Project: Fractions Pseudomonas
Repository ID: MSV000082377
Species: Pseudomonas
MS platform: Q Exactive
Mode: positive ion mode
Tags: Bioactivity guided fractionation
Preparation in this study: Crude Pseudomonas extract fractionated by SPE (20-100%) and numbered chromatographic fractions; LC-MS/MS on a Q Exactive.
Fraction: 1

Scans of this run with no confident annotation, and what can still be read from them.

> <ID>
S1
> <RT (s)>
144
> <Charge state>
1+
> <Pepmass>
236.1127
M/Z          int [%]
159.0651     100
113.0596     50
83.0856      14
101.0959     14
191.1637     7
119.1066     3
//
Likely triacetin, CC(=O)OCC(COC(C)=O)OC(C)=O (C9H14O6, [M+NH4]+). (p = 0.88).
Peaks:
  83.0856: C6H11+
  101.0959: C6H13O+
  113.0596: C6H9O2+
  159.0651: C7H11O4+ (C2H7NO2 lost)
Chance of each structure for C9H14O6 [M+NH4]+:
  0.88 triacetin, CC(=O)OCC(COC(C)=O)OC(C)=O
  0.12 not listed

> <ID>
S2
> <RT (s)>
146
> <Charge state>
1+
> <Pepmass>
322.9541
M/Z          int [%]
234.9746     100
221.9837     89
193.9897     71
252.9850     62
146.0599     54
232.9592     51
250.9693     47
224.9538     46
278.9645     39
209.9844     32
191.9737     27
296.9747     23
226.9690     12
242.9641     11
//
Reads as inorganic or metal-containing ion. (p = 0.80)

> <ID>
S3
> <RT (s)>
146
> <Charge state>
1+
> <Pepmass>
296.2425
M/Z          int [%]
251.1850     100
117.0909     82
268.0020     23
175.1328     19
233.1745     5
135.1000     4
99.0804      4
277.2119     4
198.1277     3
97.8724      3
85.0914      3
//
Tentatively CCOCC(C)OCC(C)OCC(C)OCC(C)O (C14H30O5, [M+NH4]+). Class: Organooxygen compounds. (p = 0.61).
Peaks:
  117.0909: C6H13O2+
  233.1745: C12H25O4+ (C2H9NO lost)
  251.1850: C12H27O5+ (C2H7N lost)
Chance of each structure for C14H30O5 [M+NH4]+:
  0.61 CCOCC(C)OCC(C)OCC(C)OCC(C)O
  0.06 2-[2-[2-(2-ethoxypropoxy)propoxy]propoxy]propan-1-ol, CCOC(C)COC(C)COC(C)COC(C)CO
  0.33 not listed

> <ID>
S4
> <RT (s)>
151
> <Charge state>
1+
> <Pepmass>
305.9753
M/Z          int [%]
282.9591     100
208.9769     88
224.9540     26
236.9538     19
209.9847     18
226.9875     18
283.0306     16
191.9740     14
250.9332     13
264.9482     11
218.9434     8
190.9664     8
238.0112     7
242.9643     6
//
Reads as inorganic or metal-containing ion. (p = 0.80)

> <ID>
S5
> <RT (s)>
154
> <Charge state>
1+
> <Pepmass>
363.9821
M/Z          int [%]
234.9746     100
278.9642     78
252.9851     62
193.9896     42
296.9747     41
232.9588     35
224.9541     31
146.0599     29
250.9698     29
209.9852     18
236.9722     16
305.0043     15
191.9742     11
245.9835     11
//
Reads as inorganic or metal-containing ion. (p = 0.80)

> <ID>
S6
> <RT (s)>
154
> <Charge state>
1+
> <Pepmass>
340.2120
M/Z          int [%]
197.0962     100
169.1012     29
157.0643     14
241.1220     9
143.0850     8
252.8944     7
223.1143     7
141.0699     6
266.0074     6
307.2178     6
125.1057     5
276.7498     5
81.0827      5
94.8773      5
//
Candidate ion formulas, none certain: C18H30NO5+ (score 0.17, explains 37%).

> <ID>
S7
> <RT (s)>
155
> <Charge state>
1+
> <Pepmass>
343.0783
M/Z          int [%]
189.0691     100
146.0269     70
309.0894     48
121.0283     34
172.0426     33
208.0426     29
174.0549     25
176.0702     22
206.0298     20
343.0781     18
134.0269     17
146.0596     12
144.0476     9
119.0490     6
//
C14H19N2O4S2+; most likely C14H18N2O4S2 as [M+H]+. No structure assigned. (p = 0.71).
Peaks:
  119.0490: C8H7O+
  121.0283: C7H5O2+
  134.0269: C4H8NO2S+
  144.0476: C6H10NOS+
  146.0269: C5H8NO2S+
  146.0596: C9H8NO+
  172.0426: C7H10NO2S+
  174.0549: C10H8NO2+
  176.0702: C10H10NO2+
  189.0691: C7H13N2O2S+
  206.0298: C7H12NO2S2+
  208.0426: C10H10NO2S+
  309.0894: C14H17N2O4S+ (H2S lost)
  343.0781: C14H19N2O4S2+ (precursor)

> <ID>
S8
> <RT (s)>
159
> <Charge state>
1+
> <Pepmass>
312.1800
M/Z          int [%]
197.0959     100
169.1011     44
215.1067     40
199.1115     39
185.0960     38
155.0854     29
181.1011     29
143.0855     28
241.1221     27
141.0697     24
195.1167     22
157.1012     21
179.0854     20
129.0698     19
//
C16H26NO5+; most likely C16H22O5 as [M+NH4]+. No structure assigned. (p = 0.85).
Peaks:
  129.0698: C10H9+
  141.0697: C11H9+
  143.0855: C11H11+
  155.0854: C12H11+
  157.1012: C12H13+
  169.1011: C13H13+
  179.0854: C14H11+
  181.1011: C14H13+
  185.0960: C13H13O+
  195.1167: C15H15+
  197.0959: C14H13O+
  199.1115: C14H15O+
  215.1067: C14H15O2+ (C2H11NO3 lost)
  241.1221: C16H17O2+ (H9NO3 lost)

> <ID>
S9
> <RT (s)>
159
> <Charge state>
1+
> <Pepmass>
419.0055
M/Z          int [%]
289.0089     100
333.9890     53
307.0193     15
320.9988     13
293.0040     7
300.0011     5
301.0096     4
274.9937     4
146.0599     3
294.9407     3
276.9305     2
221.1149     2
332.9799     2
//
Probably not a sample metabolite as such: iron adduct ion, FeC17H15O9+. (p = 0.53)

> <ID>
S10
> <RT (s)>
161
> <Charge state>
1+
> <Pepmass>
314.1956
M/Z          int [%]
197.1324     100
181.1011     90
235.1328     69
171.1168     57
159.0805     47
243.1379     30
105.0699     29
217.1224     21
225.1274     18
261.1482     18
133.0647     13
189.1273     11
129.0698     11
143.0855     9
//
Ion formula probably C16H28NO5+. (p = 0.65).
Peaks:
  105.0699: C8H9+
  129.0698: C10H9+
  133.0647: C9H9O+
  143.0855: C11H11+
  159.0805: C11H11O+
  171.1168: C13H15+
  181.1011: C14H13+
  189.1273: C13H17O+
  197.1324: C15H17+
  217.1224: C14H17O2+ (C2H11NO3 lost)
  225.1274: C16H17O+ (H11NO4 lost)
  235.1328: C14H19O3+ (C2H9NO2 lost)
  243.1379: C16H19O2+ (H9NO3 lost)
  261.1482: C16H21O3+ (2 H2O + NH3 lost)

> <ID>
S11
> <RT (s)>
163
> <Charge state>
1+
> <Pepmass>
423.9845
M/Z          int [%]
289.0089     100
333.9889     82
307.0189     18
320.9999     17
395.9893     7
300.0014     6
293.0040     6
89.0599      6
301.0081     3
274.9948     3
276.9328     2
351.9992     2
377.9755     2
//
Fragments with one fitting formula: 89.0599 C4H9O2+. Candidate ion formulas, none certain: C17H15BrNO5S+ (score 0.42, explains 89%).

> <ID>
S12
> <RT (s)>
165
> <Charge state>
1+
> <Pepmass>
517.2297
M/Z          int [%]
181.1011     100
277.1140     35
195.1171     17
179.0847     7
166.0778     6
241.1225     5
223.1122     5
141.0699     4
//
Ion formula probably C25H33N4O8+. (p = 0.51).
Peaks:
  179.0847: C14H11+
  181.1011: C14H13+
  195.1171: C15H15+
  223.1122: C16H15O+
  241.1225: C16H17O2+
  277.1140: C9H17N4O6+

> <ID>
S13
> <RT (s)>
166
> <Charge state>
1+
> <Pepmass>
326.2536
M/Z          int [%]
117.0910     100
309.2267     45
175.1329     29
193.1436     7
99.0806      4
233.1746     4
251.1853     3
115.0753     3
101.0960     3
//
[M+NH4]+ of C15H32O6; a weak lead is PPG (5), CC(O)COC(C)COC(C)COC(C)COC(C)CO or something close to it. (p = 0.57).
Peaks:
  99.0806: C6H11O+
  117.0910: C6H13O2+
  175.1329: C9H19O3+
  193.1436: C9H21O4+
  233.1746: C12H25O4+ (C3H11NO2 lost)
  309.2267: C15H33O6+ (NH3 lost)
Chance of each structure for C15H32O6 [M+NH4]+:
  0.33 PPG (5), CC(O)COC(C)COC(C)COC(C)COC(C)CO
  0.22 OCCCOCCCOCCCOCCCOCCCO
  0.06 CC(O)COCC(C)OCC(C)OCC(C)OCC(C)O (in silico)
  0.04 CC(O)COC(C)COCC(C)OCC(C)OCC(C)O
  0.03 CC(O)COCC(C)OC(C)COCC(C)OC(C)CO
  0.32 not listed

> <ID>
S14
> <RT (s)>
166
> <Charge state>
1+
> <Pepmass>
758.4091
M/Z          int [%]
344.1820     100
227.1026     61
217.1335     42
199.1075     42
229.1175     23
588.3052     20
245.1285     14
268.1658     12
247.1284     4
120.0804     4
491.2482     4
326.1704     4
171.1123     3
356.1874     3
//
C37H56N7O10+; most likely C37H55N7O10 as [M+H]+. No structure assigned. (p = 0.82).
Peaks:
  120.0804: C8H10N+
  199.1075: C9H15N2O3+
  217.1335: C13H17N2O+
  227.1026: C10H15N2O4+
  229.1175: C10H17N2O4+
  245.1285: C14H17N2O2+
  247.1284: C10H19N2O5+
  268.1658: C13H22N3O3+
Chance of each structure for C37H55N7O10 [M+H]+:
  0.15 CC(NC(=O)C(N)C(C)C)C(=O)N1CCCC1C(=O)NC(Cc1ccccc1)C(=O)N1CCCC1C(=O)NC(CCC(=O)O)C(=O)NC(C(=O)O)C(C)C (in silico)
  0.85 not listed

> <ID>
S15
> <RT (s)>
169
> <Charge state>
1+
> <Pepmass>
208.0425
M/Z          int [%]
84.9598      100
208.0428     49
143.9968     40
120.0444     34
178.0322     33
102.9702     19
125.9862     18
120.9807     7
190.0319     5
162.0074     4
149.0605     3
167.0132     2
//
Ion formula probably C10H10NO2S+. Possibly formed in the source. Some main peaks are unassigned, so the spectrum may be mixed.
